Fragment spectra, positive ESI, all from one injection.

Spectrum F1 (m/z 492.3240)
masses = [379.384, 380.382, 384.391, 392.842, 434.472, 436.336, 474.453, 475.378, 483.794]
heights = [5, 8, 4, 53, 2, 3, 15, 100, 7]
Ion formula probably C28H47NO4P+. A better scan would help confirm this. Much of the strong signal is not assigned to this ion. tR 1155 s.

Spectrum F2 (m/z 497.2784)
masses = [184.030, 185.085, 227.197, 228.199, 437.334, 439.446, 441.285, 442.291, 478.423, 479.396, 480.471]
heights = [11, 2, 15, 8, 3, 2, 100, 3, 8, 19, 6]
Ion formula probably C28H43NaO4P+. Another ion of the same compound would help confirm this. tR 1172 s.

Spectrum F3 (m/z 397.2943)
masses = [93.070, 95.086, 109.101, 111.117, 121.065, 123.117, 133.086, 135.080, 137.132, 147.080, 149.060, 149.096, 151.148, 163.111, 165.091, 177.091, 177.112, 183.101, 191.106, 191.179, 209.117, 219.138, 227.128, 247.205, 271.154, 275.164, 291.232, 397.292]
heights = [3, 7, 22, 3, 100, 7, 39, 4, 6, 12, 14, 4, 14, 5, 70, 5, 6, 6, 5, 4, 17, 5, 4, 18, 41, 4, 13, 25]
[M+H]+ of C23H40O5; a weak lead is nonoxynol 4, CCCCCCCCCc1ccc(OCCOCCOCCOCCO)cc1 or something close to it. tR 1135 s.
Peak assignments: m/z 95.086 C7H11+; m/z 109.101 C8H13+; m/z 121.065 C8H9O+; m/z 123.117 C9H15+; m/z 135.080 C9H11O+; m/z 137.132 C10H17+; m/z 147.080 C10H11O+; m/z 149.060 C9H9O2+; m/z 149.096 C10H13O+; m/z 151.148 C11H19+; m/z 163.111 C11H15O+; m/z 165.091 C10H13O2+; m/z 177.091 C11H13O2+; m/z 183.101 C10H15O3+; m/z 191.106 C12H15O2+; m/z 191.179 C14H23+; m/z 209.117 C12H17O3+; m/z 227.128 C12H19O4+; m/z 247.205 C17H27O+; m/z 271.154 C14H23O5+; m/z 291.232 C19H31O2+; m/z 397.292 precursor

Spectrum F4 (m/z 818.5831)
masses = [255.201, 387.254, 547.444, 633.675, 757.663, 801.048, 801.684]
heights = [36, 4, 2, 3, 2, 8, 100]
The ion is C40H84NO15+. A better scan would help confirm this. Much of the strong signal is not assigned to this ion. tR 1196 s.

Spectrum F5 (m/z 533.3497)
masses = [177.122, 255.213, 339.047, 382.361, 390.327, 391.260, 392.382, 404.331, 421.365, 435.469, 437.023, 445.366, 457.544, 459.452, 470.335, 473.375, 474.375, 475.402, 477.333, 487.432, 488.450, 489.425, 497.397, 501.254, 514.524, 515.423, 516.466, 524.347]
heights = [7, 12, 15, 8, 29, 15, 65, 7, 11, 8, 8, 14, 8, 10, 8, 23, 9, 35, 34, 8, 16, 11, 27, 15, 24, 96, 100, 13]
Ion formula probably C30H50N2O4P+. Another ion of the same compound would help confirm this. Much of the strong signal is not assigned to this ion. tR 1165 s.

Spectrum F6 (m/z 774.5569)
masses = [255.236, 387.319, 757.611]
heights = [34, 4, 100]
The ion is C38H80NO14+. A better scan would help confirm this. Much of the strong signal is not assigned to this ion. tR 1215 s.

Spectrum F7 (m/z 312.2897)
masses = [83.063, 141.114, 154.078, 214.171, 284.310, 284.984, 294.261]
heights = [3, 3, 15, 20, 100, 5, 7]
Ion formula probably C19H38NO2+. A better scan would help confirm this. Much of the strong signal is not assigned to this ion. tR 1167 s.

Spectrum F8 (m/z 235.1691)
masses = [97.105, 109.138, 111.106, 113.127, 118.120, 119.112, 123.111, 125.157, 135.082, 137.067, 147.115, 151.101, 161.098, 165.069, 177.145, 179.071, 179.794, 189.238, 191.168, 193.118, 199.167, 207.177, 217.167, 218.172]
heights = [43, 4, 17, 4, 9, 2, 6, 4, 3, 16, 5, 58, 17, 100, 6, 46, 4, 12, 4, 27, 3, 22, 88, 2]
The ion is C15H23O2+. A better scan would help confirm this. Much of the strong signal is not assigned to this ion. tR 1204 s.

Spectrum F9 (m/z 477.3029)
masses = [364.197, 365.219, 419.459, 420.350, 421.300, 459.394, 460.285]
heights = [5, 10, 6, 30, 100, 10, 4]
Ion formula probably C28H44O4P+. What was isolated is the M+2 isotope of that ion. tR 1206 s.

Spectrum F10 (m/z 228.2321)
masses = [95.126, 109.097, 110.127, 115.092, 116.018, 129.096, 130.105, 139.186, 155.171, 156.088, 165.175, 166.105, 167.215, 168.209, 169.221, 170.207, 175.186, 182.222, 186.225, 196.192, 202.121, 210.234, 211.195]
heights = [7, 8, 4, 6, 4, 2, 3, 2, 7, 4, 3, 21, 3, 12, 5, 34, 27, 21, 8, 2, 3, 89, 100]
Ion formula probably C14H30NO+. A better scan would help confirm this. tR 1142 s.

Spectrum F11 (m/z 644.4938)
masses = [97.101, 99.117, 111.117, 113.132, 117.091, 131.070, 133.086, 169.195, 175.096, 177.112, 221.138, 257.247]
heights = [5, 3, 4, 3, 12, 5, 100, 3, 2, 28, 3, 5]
[M+NH4]+ of C32H66O11; a weak lead is CCCCCCCCCCCCOCCOCCOCCOCCOCCOCCOCCOCCOCCOCCO or something close to it. Class: Organooxygen compounds. tR 1137 s.
Structure candidates for C32H66O11 [M+NH4]+, most likely first: CCCCCCCCCCCCOCCOCCOCCOCCOCCOCCOCCOCCOCCOCCO 0.40; something else 0.60
Peak assignments: m/z 97.101 C7H13+; m/z 111.117 C8H15+; m/z 117.091 C6H13O2+; m/z 131.070 C6H11O3+; m/z 133.086 C6H13O3+; m/z 177.112 C8H17O4+; m/z 257.247 C16H33O2+

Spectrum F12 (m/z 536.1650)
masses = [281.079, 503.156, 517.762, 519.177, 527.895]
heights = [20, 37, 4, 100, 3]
Reads as siloxane background ion. A better scan would help confirm this. tR 1150 s.

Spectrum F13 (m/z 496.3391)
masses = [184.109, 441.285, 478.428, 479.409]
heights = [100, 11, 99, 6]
Ion formula probably C24H51NO7P+. A better scan would help confirm this. tR 1190 s.
Peak assignments: m/z 184.109 C6H19NO3P+

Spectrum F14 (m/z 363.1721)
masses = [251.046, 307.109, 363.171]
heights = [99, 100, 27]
Ion formula probably C20H28O4P+. Class: Organic phosphoric acids and derivatives. tR 1181 s.
Structure candidates for C20H27O4P [M+H]+, most likely first: bis(4-tert-butylphenyl) hydrogen phosphate, CC(C)(C)c1ccc(OP(=O)(O)Oc2ccc(C(C)(C)C)cc2)cc1 0.23; bis(2-tert-butylphenyl) hydrogen phosphate, CC(C)(C)c1ccccc1OP(=O)(O)Oc1ccccc1C(C)(C)C 0.08; something else 0.69
Peak assignments: m/z 251.046 C12H12O4P+; m/z 307.109 C16H20O4P+; m/z 363.171 precursor

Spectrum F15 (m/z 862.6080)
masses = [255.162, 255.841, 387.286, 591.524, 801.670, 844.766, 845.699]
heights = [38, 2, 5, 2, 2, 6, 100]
Ion formula probably C42H88NO16+. A better scan would help confirm this. Much of the strong signal is not assigned to this ion. tR 1190 s.

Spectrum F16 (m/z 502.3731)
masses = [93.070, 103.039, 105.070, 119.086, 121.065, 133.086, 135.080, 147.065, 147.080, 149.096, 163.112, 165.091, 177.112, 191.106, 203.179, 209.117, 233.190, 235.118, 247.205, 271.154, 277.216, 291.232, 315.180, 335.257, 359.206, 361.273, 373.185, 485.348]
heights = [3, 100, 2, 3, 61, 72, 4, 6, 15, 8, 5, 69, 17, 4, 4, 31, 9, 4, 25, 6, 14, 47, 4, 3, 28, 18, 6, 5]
[M+NH4]+ of C27H48O7; a weak lead is CCCCCCCCCc1ccc(OCCOCCOCCOCCOCCOCCO)cc1 or something close to it. tR 1138 s.
Structure candidates for C27H48O7 [M+NH4]+, most likely first: CCCCCCCCCc1ccc(OCCOCCOCCOCCOCCOCCO)cc1 0.11; CCCCCCC(C)(C)c1ccc(OCCOCCOCCOCCOCCOCCO)cc1 0.09; something else 0.80
Peak assignments: m/z 103.039 C4H7O3+; m/z 121.065 C8H9O+; m/z 135.080 C9H11O+; m/z 147.065 C6H11O4+; m/z 147.080 C10H11O+; m/z 149.096 C10H13O+; m/z 163.112 C11H15O+; m/z 165.091 C10H13O2+; m/z 209.117 C12H17O3+; m/z 233.190 C16H25O+; m/z 247.205 C17H27O+; m/z 271.154 C14H23O5+; m/z 315.180 C16H27O6+; m/z 359.206 C18H31O7+; m/z 485.348 C27H49O7+

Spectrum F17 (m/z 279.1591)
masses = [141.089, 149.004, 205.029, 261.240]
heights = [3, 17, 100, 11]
The ion is C16H23O4+. A better scan would help confirm this. Much of the strong signal is not assigned to this ion. tR 1145 s.

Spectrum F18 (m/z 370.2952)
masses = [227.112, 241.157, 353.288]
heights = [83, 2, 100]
The ion is C21H40NO4+. A better scan would help confirm this. Much of the strong signal is not assigned to this ion. tR 1161 s.

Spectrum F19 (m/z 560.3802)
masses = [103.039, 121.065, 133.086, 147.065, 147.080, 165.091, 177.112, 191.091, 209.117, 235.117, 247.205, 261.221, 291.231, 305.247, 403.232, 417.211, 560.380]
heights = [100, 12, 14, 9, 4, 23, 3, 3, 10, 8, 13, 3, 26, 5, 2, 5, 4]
[M+NH4]+ of C29H50O9; a weak lead is CCCCCCCCCc1ccc(OCCOCCOCCOCCOCCOCCOCC(=O)O)cc1 or something close to it. tR 1207 s.
Structure candidates for C29H50O9 [M+NH4]+, most likely first: CCCCCCCCCc1ccc(OCCOCCOCCOCCOCCOCCOCC(=O)O)cc1 0.10; CCC(C)CCC(CC)c1ccc(OCCOCCOCCOCCOCCOCCOCC(=O)O)cc1 0.06; something else 0.84
Peak assignments: m/z 103.039 C4H7O3+; m/z 121.065 C8H9O+; m/z 133.086 C6H13O3+; m/z 147.065 C6H11O4+; m/z 147.080 C10H11O+; m/z 165.091 C10H13O2+; m/z 209.117 C12H17O3+; m/z 235.117 C10H19O6+; m/z 247.205 C17H27O+; m/z 291.231 C19H31O2+; m/z 305.247 C20H33O2+; m/z 417.211 C20H33O9+; m/z 560.380 precursor

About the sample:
Sample origin: Homo sapiens
Acquired on: LTQ Orbitrap Velos
Study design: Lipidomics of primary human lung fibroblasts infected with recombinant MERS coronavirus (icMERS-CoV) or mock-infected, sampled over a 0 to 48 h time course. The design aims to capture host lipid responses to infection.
Material: primary lung fibroblasts
Time: 24 h
Method: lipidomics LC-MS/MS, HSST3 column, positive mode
Treatment: mock infection (control)
Study: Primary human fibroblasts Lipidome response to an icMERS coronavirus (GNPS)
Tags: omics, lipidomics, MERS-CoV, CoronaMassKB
